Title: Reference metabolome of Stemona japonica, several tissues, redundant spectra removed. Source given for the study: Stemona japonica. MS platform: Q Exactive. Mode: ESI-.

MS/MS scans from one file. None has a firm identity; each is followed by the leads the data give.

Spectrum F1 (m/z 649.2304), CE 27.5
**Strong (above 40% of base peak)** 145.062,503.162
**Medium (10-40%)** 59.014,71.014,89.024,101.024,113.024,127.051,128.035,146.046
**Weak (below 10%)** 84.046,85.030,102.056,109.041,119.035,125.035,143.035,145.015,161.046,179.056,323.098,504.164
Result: Low-mass fragments fit 146.046 C5H8NO4-, 145.062 C5H9N2O3-, 145.015 C5H5O5-, 128.035 C5H6NO3-, 127.051 C5H7N2O2-, 119.035 C4H7O4-, 113.024 C5H5O3-, 109.041 C5H5N2O-, 101.024 C4H5O3-, 89.024 C3H5O3-, 71.014 C3H3O2-, 59.014 C2H3O2-. Commonly read as 89.024 (lactate), though other structures fit.

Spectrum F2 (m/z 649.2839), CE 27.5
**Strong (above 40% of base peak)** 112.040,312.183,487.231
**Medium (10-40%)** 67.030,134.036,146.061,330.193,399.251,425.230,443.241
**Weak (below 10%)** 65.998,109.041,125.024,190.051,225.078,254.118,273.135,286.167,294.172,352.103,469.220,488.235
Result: Losses from the precursor: C6H10O5 to 487.231. Low-mass fragments fit 112.040 C5H6NO2-, 67.030 C3H3N2-. Tentative formulas, best first: C29H41N6O11- (100% of fragment height).

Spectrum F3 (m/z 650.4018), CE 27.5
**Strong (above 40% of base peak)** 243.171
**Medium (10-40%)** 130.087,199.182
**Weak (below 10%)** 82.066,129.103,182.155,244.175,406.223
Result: Tentative formulas, best first: C34H56N3O9- (95% of fragment height). Top candidate: [M-H]- of C34H57N3O9. Under C34H56N3O9-: peaks explained: 406.223 C22H32NO6-, 243.171 C12H23N2O3-, 199.182 C11H23N2O-, 130.087 C6H12NO2-.

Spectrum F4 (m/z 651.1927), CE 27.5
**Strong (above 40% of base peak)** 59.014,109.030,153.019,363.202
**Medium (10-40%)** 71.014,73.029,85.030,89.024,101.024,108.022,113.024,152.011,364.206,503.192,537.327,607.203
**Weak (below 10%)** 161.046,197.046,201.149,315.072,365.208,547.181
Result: C30H35O16-; most likely C30H36O16 as [M-H]-. No structure assigned.
Peaks: 59.014 C2H3O2-; 71.014 C3H3O2-; 73.029 C3H5O2-; 85.030 C4H5O2-; 89.024 C3H5O3-; 101.024 C4H5O3-; 108.022 C6H4O2-•; 109.030 C6H5O2-; 113.024 C5H5O3-; 152.011 C7H4O4-•; 153.019 C7H5O4-; 161.046 C6H9O5-; 197.046 C9H9O5-; 201.149 C11H21O3-; 315.072 C13H15O9-; 503.192 C26H31O10-; 547.181 C27H31O12-; 607.203 C29H35O14- (CO2 lost)

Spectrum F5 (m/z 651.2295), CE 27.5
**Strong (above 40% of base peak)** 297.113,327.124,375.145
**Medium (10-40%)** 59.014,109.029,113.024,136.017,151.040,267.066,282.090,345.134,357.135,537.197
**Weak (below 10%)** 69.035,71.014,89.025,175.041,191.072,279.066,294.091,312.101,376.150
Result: C31H39O15-; most likely C31H40O15 as [M-H]-. No structure assigned.
Peaks: 59.014 C2H3O2-; 69.035 C4H5O-; 71.014 C3H3O2-; 109.029 C6H5O2-; 113.024 C5H5O3-; 136.017 C7H4O3-•; 151.040 C8H7O3-; 175.041 C10H7O3-; 191.072 C11H11O3-; 267.066 C16H11O4-; 279.066 C17H11O4-; 282.090 C17H14O4-•; 297.113 C18H17O4-; 327.124 C19H19O5-; 345.134 C19H21O6-; 357.135 C20H21O6-; 375.145 C20H23O7-; 537.197 C26H33O12-

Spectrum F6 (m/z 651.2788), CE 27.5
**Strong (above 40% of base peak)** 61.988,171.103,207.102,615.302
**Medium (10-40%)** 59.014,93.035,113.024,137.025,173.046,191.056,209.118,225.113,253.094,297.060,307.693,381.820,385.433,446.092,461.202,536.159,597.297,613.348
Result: Losses from the precursor: HCl to 615.302. Low-mass fragments fit 173.046 C7H9O5-, 171.103 C9H15O3-, 113.024 C5H5O3-, 93.035 C6H5O-, 59.014 C2H3O2-. Commonly read as 113.024 (hexuronic acid or hexose fragment), 93.035 (phenolate), though other structures fit.

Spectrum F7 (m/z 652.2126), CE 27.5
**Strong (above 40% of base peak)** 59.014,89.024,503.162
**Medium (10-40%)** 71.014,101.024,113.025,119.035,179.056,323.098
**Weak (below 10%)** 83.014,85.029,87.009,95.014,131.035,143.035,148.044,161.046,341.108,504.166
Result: Low-mass fragments fit 161.046 C6H9O5-, 143.035 C6H7O4-, 119.035 C4H7O4-, 113.025 C5H5O3-, 101.024 C4H5O3-, 89.024 C3H5O3-, 85.029 C4H5O2-, 71.014 C3H3O2-, 59.014 C2H3O2-. Commonly read as 113.025 (hexuronic acid or hexose fragment), 89.024 (lactate), though other structures fit.

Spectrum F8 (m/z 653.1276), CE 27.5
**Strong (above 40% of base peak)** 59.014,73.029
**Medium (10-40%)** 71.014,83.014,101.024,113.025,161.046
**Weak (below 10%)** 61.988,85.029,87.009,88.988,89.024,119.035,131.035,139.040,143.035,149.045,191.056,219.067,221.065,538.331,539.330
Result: Low-mass fragments fit 161.046 C6H9O5-, 113.025 C5H5O3-, 101.024 C4H5O3-, 89.024 C3H5O3-, 85.029 C4H5O2-, 83.014 C4H3O2-, 73.029 C3H5O2-, 71.014 C3H3O2-, 59.014 C2H3O2-. Commonly read as 161.046 (hexose fragment), 113.025 (hexuronic acid or hexose fragment), though other structures fit.

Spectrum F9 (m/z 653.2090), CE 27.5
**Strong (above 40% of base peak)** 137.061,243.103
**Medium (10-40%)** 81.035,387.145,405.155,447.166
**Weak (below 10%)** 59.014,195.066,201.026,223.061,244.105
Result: C30H37O16-; most likely C30H38O16 as [M-H]-. No structure assigned.
Peaks: 59.014 C2H3O2-; 81.035 C5H5O-; 137.061 C8H9O2-; 243.103 C15H15O3-; 387.145 C21H23O7-; 405.155 C21H25O8-; 447.166 C23H27O9-

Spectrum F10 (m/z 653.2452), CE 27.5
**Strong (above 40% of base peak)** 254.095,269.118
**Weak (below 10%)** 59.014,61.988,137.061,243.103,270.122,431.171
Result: Tentative composition C31H41O15-.
Peaks: 243.103 C15H15O3-; 254.095 C16H14O3-•; 269.118 C17H17O3-; 431.171 C23H27O8-

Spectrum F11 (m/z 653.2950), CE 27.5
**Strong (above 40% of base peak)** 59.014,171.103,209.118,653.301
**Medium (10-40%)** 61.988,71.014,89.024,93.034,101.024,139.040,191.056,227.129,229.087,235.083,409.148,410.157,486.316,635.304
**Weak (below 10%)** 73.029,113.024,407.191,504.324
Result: Low-mass fragments fit 171.103 C9H15O3-, 139.040 C7H7O3-, 113.024 C5H5O3-, 101.024 C4H5O3-, 93.034 C6H5O-, 89.024 C3H5O3-, 73.029 C3H5O2-, 71.014 C3H3O2-, 59.014 C2H3O2-. Commonly read as 89.024 (lactate), though other structures fit.

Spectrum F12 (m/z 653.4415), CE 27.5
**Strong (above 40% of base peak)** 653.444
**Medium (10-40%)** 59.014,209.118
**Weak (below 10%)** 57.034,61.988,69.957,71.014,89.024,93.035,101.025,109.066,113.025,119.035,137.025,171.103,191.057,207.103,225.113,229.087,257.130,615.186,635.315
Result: Low-mass fragments fit 171.103 C9H15O3-, 113.025 C5H5O3-, 109.066 C7H9O-, 101.025 C4H5O3-, 93.035 C6H5O-, 89.024 C3H5O3-, 71.014 C3H3O2-, 59.014 C2H3O2-, 57.034 C3H5O-. Commonly read as 113.025 (hexuronic acid or hexose fragment), 93.035 (phenolate), 89.024 (lactate), though other structures fit.

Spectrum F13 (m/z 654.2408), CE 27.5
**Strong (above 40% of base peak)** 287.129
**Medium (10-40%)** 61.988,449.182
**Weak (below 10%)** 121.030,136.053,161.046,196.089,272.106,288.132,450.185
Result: Tentative composition C30H40NO15-.
Peaks: 161.046 C6H9O5-; 287.129 C17H19O4-; 449.182 C23H29O9-

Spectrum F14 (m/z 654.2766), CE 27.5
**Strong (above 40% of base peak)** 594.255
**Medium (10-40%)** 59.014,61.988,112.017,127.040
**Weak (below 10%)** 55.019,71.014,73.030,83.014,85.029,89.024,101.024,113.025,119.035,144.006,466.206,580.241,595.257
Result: Tentative composition C31H44NO14-.
Peaks: 59.014 C2H3O2-; 71.014 C3H3O2-; 85.029 C4H5O2-; 89.024 C3H5O3-; 101.024 C4H5O3-; 112.017 C5H4O3-•; 113.025 C5H5O3-; 127.040 C6H7O3-; 594.255 C29H40NO12- (C2H4O2 lost)

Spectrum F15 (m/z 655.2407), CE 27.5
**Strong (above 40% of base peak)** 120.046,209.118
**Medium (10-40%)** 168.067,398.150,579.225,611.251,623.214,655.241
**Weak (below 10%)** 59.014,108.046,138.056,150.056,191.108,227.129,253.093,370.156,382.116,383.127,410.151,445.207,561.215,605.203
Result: Tentative composition C35H35N4O9-.
Peaks: 59.014 C2H3O2-; 108.046 C6H6NO-; 120.046 C7H6NO-; 138.056 C7H8NO2-; 150.056 C8H8NO2-; 168.067 C8H10NO3-; 191.108 C12H15O2-; 209.118 C12H17O3-; 227.129 C12H19O4-; 253.093 C9H17O8-; 370.156 C23H20N3O2-; 398.150 C24H20N3O3-; 410.151 C25H20N3O3-; 579.225 C33H31N4O6- (C2H4O3 lost); 605.203 C34H29N4O7- (CH6O2 lost); 611.251 C34H35N4O7- (CO2 lost); 623.214 C34H31N4O8- (CH4O lost); 655.241 C35H35N4O9- (precursor)
